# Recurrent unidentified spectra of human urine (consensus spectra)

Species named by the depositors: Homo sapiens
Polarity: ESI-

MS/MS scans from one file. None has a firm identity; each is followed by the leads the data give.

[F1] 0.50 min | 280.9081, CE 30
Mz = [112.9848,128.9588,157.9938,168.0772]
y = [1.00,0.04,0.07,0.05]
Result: Probably not a sample metabolite as such: salt cluster ion, C4H4O8NaK2-.

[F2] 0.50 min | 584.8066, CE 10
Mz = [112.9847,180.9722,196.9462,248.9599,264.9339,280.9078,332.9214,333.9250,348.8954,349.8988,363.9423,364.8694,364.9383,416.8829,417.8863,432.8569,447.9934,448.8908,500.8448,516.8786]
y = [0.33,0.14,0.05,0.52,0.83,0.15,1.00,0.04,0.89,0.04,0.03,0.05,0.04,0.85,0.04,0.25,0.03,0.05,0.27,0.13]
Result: Likely inorganic or metal-containing ion. This scan alone may not settle the call.

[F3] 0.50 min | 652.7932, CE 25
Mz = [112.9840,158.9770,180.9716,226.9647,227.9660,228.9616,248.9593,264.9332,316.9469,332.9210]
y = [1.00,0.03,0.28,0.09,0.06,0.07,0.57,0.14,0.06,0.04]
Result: Likely inorganic or metal-containing ion.

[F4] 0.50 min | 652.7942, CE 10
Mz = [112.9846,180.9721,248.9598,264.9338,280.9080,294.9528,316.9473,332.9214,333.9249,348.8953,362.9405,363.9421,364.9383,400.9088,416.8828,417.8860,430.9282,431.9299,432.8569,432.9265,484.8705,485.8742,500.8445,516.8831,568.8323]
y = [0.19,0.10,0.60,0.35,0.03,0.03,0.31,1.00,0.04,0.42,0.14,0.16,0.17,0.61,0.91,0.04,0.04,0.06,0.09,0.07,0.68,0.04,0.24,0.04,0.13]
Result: Likely inorganic or metal-containing ion. This scan alone may not settle the call.

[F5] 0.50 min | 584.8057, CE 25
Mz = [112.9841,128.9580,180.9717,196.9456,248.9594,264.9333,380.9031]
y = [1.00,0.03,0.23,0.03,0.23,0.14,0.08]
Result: Likely inorganic or metal-containing ion.

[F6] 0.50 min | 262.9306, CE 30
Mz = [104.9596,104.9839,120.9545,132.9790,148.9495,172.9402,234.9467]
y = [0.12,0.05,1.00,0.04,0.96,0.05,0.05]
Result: Likely inorganic or metal-containing ion.

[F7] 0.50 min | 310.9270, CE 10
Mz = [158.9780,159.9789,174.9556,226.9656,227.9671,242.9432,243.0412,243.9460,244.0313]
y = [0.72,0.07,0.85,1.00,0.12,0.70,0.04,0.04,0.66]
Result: Likely inorganic or metal-containing ion. This scan alone may not settle the call.

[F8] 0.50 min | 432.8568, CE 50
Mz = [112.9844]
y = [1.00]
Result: Likely inorganic or metal-containing ion.

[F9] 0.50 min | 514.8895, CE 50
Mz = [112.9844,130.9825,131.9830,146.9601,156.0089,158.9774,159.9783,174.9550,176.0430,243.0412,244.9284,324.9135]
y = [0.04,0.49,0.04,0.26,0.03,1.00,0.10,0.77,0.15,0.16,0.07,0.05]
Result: Likely inorganic or metal-containing ion. This scan alone may not settle the call.

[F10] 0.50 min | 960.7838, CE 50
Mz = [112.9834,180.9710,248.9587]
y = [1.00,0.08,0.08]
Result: Probably not a sample metabolite as such: salt cluster ion, C14H10O24F6Na9K2-. This scan alone may not settle the call.

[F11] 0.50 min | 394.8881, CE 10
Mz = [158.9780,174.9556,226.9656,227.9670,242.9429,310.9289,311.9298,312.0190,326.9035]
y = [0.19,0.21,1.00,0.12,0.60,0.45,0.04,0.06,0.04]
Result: Likely inorganic or metal-containing ion.

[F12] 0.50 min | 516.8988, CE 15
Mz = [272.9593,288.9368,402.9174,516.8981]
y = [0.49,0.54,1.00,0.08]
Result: Likely inorganic or metal-containing ion.

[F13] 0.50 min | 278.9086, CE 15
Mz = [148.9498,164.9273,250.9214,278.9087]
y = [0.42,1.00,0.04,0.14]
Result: Likely inorganic or metal-containing ion.

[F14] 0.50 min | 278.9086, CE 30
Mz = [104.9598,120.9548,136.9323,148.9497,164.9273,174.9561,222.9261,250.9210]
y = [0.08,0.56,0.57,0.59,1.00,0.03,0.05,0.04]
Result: Likely inorganic or metal-containing ion.

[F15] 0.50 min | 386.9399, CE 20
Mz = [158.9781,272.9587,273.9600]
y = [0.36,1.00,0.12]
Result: Likely inorganic or metal-containing ion. This scan alone may not settle the call.

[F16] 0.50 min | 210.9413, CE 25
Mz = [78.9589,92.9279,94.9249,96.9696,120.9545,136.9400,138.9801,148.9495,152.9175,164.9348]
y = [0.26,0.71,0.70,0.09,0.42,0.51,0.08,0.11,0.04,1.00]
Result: Likely inorganic or metal-containing ion.
